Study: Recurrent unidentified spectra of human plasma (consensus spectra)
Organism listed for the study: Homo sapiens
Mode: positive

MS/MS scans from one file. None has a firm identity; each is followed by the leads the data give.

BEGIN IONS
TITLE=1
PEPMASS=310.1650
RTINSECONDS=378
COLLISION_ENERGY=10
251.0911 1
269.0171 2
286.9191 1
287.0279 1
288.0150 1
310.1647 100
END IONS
Tentative composition C16H24NO5+.

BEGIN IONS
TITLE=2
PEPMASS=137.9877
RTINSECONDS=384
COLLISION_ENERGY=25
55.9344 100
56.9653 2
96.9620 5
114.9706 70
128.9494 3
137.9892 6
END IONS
Likely inorganic or metal-containing ion. Confidence 0.80.

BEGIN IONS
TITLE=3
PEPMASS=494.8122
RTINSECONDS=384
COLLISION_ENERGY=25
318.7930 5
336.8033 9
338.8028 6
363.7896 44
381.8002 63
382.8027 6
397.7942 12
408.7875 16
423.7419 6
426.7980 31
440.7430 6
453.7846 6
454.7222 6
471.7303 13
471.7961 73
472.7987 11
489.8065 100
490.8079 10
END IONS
Likely inorganic or metal-containing ion. Confidence 0.80.

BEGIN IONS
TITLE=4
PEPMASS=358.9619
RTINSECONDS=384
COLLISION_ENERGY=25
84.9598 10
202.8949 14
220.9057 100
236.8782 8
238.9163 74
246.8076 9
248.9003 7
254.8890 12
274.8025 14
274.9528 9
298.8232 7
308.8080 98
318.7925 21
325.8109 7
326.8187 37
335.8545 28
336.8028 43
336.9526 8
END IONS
Likely inorganic or metal-containing ion. Confidence 0.65.

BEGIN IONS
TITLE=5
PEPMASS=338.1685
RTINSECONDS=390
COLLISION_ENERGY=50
55.0543 4 C4H7+
67.0542 3
69.0699 2
81.0700 3
82.0651 2
95.0855 3
126.0911 2
134.0964 3
153.1020 2
154.0862 14 C8H12NO2+ (loss of C6H13N2NaO3)
168.0631 3
192.1105 5 C8H15N3NaO+ (loss of C6H10O4)
193.0947 2
210.1212 100 C8H17N3NaO2+ (loss of C6H8O3)
211.1052 2
211.1249 6
338.1685 53 precursor
END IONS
Ion C14H25N3NaO5+, likely [M+Na]+ of C14H25N3O5; structure open. This ion alone may not settle the call. Confidence 0.74.

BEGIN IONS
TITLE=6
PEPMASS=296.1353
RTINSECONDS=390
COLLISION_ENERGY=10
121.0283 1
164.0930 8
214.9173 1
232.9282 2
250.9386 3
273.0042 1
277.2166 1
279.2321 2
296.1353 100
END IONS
[M+H]+ of C12H17N5O4; a weak lead is N6,N6-Dimethyladenosine, CN(C)c1ncnc2c1ncn2C1OC(CO)C(O)C1O or something close to it.

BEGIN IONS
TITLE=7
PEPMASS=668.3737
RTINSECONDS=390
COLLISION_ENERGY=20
110.0712 1 C5H8N3+
135.0029 1 C2H3N2O5+
161.0183 2
251.1502 1
278.1246 2 C12H16N5O3+
296.1353 15 C12H18N5O4+
373.2450 2
381.2248 3 C17H29N6O4+
409.2192 22
410.2211 2
466.2406 9 C20H32N7O6+
510.3025 7 C23H40N7O6+ (loss of C6H10N2O3)
551.3287 3 C25H43N8O6+ (loss of C4H7NO3)
570.9993 2
579.3246 25 C26H43N8O7+ (loss of C3H7NO2)
580.3281 4
650.3627 3 C29H48N9O8+ (loss of H2O)
668.3719 100 precursor
END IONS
Ion C29H50N9O9+, likely [M+H]+ of C29H49N9O9; structure open. Class: Polypeptides. Confidence 0.87.

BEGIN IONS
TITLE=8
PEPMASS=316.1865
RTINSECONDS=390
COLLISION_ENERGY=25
128.0706 3
154.0863 27 C8H12NO2+ (loss of C6H14N2O3)
170.1291 3
171.1130 27 C8H15N2O2+ (loss of C6H11NO3)
172.0968 100 C8H14NO3+ (loss of C6H12N2O2)
173.1001 6
189.1234 9 C8H17N2O3+ (loss of C6H9NO2)
281.1496 3
298.1762 2
299.1603 3
END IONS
Ion C14H26N3O5+, likely [M+H]+ of C14H25N3O5; structure open. Confidence 0.80.

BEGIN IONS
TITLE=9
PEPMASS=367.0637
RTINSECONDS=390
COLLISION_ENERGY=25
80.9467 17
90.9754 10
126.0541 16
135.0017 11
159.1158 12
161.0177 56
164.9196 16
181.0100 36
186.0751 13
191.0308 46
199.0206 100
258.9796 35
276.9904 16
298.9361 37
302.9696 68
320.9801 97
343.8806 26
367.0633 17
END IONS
Tentative composition C14H16NaO10+. Some main peaks are unassigned, so the spectrum may be mixed.

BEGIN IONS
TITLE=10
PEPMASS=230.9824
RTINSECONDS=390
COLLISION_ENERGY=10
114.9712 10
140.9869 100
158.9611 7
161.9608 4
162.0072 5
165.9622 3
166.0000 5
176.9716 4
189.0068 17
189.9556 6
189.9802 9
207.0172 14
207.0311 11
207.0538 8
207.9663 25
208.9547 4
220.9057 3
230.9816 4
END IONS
Likely inorganic or metal-containing ion. Confidence 0.80.

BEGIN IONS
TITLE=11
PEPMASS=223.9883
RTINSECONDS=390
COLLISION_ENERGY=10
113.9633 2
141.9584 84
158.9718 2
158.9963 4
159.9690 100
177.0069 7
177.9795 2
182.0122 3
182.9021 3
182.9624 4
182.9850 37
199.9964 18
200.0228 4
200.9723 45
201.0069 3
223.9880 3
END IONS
Likely inorganic or metal-containing ion. Confidence 0.80.

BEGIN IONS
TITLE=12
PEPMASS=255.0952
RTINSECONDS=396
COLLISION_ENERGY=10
84.0057 2 CH3NNaO2+ (loss of C8H13NO3)
194.0788 11 C8H13NNaO3+ (loss of CH3NO2)
195.0823 1
214.9178 1
219.2107 1
232.9281 2
237.2211 1
239.1490 8
255.0952 100 precursor
END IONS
Ion C9H16N2NaO5+, likely [M+Na]+ of C9H16N2O5; structure open. This scan alone may not settle the call. Confidence 0.90.

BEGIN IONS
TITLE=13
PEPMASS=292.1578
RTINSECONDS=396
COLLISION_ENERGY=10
232.9278 1
233.0841 2 C13H14ClN2+ (loss of C3H9N)
269.9265 1
292.1575 100 precursor
END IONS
Tentative composition C16H23ClN3+. Confidence 0.54.

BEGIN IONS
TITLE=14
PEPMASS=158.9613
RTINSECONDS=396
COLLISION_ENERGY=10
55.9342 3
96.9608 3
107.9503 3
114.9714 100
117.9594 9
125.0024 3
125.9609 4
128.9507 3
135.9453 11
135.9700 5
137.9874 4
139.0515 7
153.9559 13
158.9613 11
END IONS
Likely inorganic or metal-containing ion. Confidence 0.80.

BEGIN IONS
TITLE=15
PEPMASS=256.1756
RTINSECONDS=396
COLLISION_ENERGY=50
55.0537 6 C4H7+
55.9339 8
56.9643 29
57.0694 14 C4H9+ (loss of C6H17NO6)
67.0536 3
69.0693 4 C5H9+ (loss of C5H17NO6)
70.0646 5
84.9592 50
88.0752 8
89.0593 100 C4H9O2+ (loss of C6H17NO4)
102.0908 3
102.9698 9
120.9803 3
130.9324 5
148.9429 3
158.9274 8
176.9381 18
194.9487 13
END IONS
[M+NH4]+ of C10H22O6; a weak lead is pentaethylene glycol, OCCOCCOCCOCCOCCO or something close to it. Class: Organooxygen compounds. Confidence 0.61.
Chance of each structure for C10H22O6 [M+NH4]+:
  0.29 pentaethylene glycol, OCCOCCOCCOCCOCCO
  0.71 not listed

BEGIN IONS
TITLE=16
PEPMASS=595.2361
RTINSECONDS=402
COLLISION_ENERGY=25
102.0553 75 C4H8NO2+
120.0811 42 C8H10N+
166.0865 100 C9H12NO2+
187.0714 23 C7H11N2O4+
209.0559 23 C9H9N2O4+
223.1079 38 C11H15N2O3+
226.0824 97 C9H12N3O4+
244.0930 75 C9H14N3O5+
327.1299 25 C13H19N4O6+
334.1397 44 C16H20N3O5+
338.0984 59 C14H16N3O7+
349.1145 35 C15H17N4O6+
352.1502 24 C16H22N3O6+
355.1249 49 C14H19N4O7+
373.1353 28 C14H21N4O8+
377.1089 18
395.1195 54 C16H19N4O8+
412.1463 30 C16H22N5O8+ (loss of C9H13NO3)
END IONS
Tentative composition C25H35N6O11+. Confidence 0.53.

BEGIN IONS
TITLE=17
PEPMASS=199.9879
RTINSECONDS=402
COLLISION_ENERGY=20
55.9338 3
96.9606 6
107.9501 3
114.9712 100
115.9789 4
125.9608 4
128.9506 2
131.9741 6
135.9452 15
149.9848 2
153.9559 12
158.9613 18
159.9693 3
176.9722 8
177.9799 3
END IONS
Likely inorganic or metal-containing ion. Confidence 0.80.

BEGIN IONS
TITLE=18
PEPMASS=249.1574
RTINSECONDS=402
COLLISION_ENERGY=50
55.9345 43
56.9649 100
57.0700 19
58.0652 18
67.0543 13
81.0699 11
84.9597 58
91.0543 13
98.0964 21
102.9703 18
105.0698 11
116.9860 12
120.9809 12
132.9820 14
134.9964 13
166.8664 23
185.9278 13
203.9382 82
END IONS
Likely inorganic or metal-containing ion. This scan alone may not settle the call. Confidence 0.78.

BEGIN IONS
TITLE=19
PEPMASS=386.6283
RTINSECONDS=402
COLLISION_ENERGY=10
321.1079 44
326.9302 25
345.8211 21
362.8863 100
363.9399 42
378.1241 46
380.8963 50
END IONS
Likely inorganic or metal-containing ion. Confidence 0.65.

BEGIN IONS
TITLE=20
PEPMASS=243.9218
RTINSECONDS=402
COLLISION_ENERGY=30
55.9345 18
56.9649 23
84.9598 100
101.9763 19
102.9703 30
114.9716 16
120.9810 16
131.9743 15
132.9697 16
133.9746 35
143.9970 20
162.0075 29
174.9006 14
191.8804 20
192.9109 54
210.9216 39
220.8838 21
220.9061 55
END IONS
Likely inorganic or metal-containing ion. Confidence 0.65.

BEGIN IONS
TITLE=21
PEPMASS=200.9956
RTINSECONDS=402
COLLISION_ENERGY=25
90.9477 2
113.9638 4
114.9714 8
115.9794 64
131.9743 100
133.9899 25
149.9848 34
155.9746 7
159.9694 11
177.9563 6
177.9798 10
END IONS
Likely inorganic or metal-containing ion. Confidence 0.80.

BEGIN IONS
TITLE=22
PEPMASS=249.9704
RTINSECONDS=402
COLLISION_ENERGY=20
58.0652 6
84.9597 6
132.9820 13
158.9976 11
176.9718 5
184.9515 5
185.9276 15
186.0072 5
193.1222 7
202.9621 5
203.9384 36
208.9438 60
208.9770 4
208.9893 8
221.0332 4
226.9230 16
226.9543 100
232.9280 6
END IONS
Likely inorganic or metal-containing ion. Confidence 0.80.

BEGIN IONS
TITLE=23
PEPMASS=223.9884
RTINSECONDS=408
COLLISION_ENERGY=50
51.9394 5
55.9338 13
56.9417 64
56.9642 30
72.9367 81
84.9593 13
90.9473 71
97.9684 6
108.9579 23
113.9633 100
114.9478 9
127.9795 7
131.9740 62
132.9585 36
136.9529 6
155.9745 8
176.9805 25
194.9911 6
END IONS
Likely inorganic or metal-containing ion. Confidence 0.80.

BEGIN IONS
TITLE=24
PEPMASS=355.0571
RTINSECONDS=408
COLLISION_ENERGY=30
72.0804 19 C4H10N+
90.0910 4 C4H12NO+
91.0570 4 C4H11S+
103.0750 4 C5H11O2+
164.9201 2
223.0145 100 C7H8N2NaO3S+ (loss of C5H8O4)
224.0182 4
308.9000 6
309.2788 6
END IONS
Tentative composition C12H16N2NaO7S+. This scan alone may not settle the call. Confidence 0.70.
Chance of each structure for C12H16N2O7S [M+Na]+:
  0.33 COC(=O)Cc1cn(C2OC(CO)C(O)C2O)c(=S)[nH]c1=O
  0.67 not listed

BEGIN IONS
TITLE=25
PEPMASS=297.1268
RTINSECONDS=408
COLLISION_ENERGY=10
120.0805 42 C8H10N+ (loss of C6H11NO3S)
121.0837 2
150.0581 12 C5H12NO2S+ (loss of C9H9NO)
161.0182 1
214.9175 4
232.9280 23
249.1232 1
250.9386 18
251.1211 3 C13H19N2OS+ (loss of CH2O2)
255.8740 1
255.9440 2
256.2633 3
273.8435 1
273.9090 1
273.9546 1
274.0595 3
279.2319 4
297.1267 100 precursor
END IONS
[M+H]+ of C14H20N2O3S; probably H-Phe-Met-OH, CSCCC(NC(=O)C(N)Cc1ccccc1)C(=O)O or a near isomer. Class: Carboxylic acids and derivatives. Confidence 0.71.
Chance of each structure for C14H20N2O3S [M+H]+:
  0.71 H-Phe-Met-OH, CSCCC(NC(=O)C(N)Cc1ccccc1)C(=O)O
  0.29 not listed
